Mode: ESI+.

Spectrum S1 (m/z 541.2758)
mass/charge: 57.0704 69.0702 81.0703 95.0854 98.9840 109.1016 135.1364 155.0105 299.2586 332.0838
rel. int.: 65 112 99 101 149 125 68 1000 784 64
ion: [C4H9+] [C5H9+] [C6H9+] [C7H11+] [H4O4P+] [C8H13+] - [C3H8O5P+] [C18H35O3+] -
Tentatively the lipid LPI 15:0 (C24H47O12P, [M+H-H2O]+). Observed at 5.7 min.

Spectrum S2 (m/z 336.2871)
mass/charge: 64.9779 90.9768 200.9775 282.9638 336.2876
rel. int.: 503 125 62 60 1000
Ion formula C19H39NNaO2+; adduct and structure open. This ion alone may not settle the call. Observed at 7.2 min.

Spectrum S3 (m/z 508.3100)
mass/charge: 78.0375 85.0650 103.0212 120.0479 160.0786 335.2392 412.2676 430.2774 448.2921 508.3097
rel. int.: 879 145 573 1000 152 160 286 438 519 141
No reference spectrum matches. Candidate ion formulas, none certain: C28H46NO5S+, score 0.15. Low-mass fragments fit 85.0650 C5H9O+. Observed at 5.0 min.

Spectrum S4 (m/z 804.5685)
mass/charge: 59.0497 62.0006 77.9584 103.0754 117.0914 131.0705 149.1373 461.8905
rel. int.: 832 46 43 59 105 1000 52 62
ion: [C3H7O+] - - [C5H11O2+] [C6H13O2+] [C6H11O3+] - -
Best ion formula, uncertain: C39H82NO15+. Observed at 6.1 min.
Candidates for C39H78O15 [M+NH4]+, with the chance of each: 11% CC(O)COC(C)COC(C)COC(C)COC(C)COC(C)COC(C)COC(C)COC(C)COC(C)COC(C)COC(C)COC(C)C(=O)O (in silico); 6% CC(O)COC(C)COC(C)COC(C)COC(C)COC(C)COC(C)COC(C)COC(C)COC(C)COC(C)COC(C)COCCC(=O)O; 83% other

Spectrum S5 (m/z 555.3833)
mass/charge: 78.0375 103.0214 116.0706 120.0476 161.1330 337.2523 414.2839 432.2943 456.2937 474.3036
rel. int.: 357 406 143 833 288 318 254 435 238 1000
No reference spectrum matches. Formula: undetermined. Low-mass fragments fit 161.1330 C12H17+, 116.0706 C5H10NO2+. Observed at 4.8 min.

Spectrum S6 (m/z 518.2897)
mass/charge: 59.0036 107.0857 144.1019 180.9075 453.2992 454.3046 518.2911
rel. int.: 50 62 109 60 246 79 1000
ion: - [C8H11+] [C7H14NO2+] - [C27H42NaO4+ (H3NOS lost)] - [precursor]
Best ion formula, uncertain: C27H45NNaO5S+. This ion alone may not settle the call. Observed at 4.8 min.

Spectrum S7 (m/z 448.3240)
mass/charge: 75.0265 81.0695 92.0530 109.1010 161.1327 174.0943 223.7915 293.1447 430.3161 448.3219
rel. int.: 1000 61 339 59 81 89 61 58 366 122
ion: [C3H7S+] [C6H9+] [C3H10NS+] [C8H13+] [C12H17+] [C8H16NOS+] - - - [precursor]
Best ion formula, uncertain: C27H46NO2S+. Observed at 6.1 min.
Candidates for C27H47NO3S [M+H-H2O]+, with the chance of each: 41% CSCCNC(=O)CCC(C)C1CCC2C3C(O)CC4CC(O)CCC4(C)C3CCC12C; 5% CSCCNC(=O)CCC(C)C1CCC2C3CCC4CC(O)CCC4(C)C3CC(O)C12C; 54% other

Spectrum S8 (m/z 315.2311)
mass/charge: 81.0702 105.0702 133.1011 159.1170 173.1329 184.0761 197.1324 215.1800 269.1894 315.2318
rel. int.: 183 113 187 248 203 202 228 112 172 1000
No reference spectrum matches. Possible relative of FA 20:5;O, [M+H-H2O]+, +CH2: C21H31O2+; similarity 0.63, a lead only. Candidate ion formulas, none certain: C21H31O2+, score 0.77. Assuming C21H31O2+: assigned ions: 269.1894 C19H25O+, 215.1800 C16H23+, 197.1324 C15H17+, 173.1329 C13H17+, 159.1170 C12H15+, 133.1011 C10H13+, 105.0702 C8H9+, 81.0702 C6H9+. Mass differences fit C2H6O to 269.1894. Observed at 5.3 min.

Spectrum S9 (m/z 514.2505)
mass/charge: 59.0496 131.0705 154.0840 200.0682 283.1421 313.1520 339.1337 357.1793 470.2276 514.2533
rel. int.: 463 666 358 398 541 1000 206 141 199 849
ion: [C3H7O+] [C6H11O3+] [C6H13NNaO2+] [C10H11NNaO2+] [C15H20N2NaO2+] [C16H22N2NaO3+] - [C18H26N2NaO4+] - [precursor]
Ion C25H37N3NaO7+, likely [M+Na]+ of C25H37N3O7; structure open. Class: Carboxylic acids and derivatives. This ion alone may not settle the call. Observed at 4.7 min.

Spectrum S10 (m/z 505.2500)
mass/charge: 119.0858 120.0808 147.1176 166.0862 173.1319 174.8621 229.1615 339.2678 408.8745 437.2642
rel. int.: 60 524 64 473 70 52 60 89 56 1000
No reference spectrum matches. Formula: undetermined. Low-mass fragments fit 173.1319 C13H17+, 147.1176 C11H15+, 120.0808 C8H10N+, 119.0858 C9H11+. Possible markers: 120.0808 (phenylalanine immonium). Observed at 5.4 min.

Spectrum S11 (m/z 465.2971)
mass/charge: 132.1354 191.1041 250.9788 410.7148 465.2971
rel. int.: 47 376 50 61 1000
ion: - [C10H16NaO2+] - - [precursor]
Best ion formula, uncertain: C28H42NaO4+. This ion alone may not settle the call. Observed at 6.2 min.

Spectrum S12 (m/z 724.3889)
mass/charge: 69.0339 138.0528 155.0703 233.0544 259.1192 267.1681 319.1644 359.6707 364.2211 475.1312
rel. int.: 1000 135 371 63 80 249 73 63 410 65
ion: [C4H5O+] [C5H9NNaO2+] [C8H11O3+] - [C13H15N4O2+] [C12H24N2NaO3+] - - [C17H31N3NaO4+] -
Ion C36H55N5NaO9+, likely [M+Na]+ of C36H55N5O9; structure open. This ion alone may not settle the call. Observed at 5.4 min.

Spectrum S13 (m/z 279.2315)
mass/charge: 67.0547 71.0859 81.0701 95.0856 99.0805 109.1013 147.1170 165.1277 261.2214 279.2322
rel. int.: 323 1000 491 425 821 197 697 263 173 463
ion: [C5H7+] [C5H11+] [C6H9+] [C7H11+] [C6H11O+] [C8H13+] [C11H15+] [C11H17O+] [C18H29O+ (H2O lost)] [precursor]
Ion formula C18H31O2+; adduct and structure open. Class: Fatty Acyls. Observed at 6.6 min.

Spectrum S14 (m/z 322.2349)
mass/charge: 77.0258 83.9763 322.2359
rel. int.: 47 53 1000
Ion formula C17H33NNaO3+; adduct and structure open. This ion alone may not settle the call. Observed at 6.1 min.

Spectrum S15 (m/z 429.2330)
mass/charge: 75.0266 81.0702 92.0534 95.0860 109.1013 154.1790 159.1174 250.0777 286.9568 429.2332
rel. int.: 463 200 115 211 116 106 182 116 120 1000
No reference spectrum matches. Formula: undetermined. Low-mass fragments fit 159.1174 C12H15+, 109.1013 C8H13+, 95.0860 C7H11+, 81.0702 C6H9+. Observed at 5.2 min.

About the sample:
Sample origin: Rattus norvegicus
Instrument: Q Exactive
Preparation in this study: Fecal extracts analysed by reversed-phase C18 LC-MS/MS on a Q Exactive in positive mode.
Sample metadata: material: feces; treatment: prebiotic diet
Title: ONR Primary - Rat - fecal
Keywords: ONR, Stool, metabolomics, sleep, GNPS
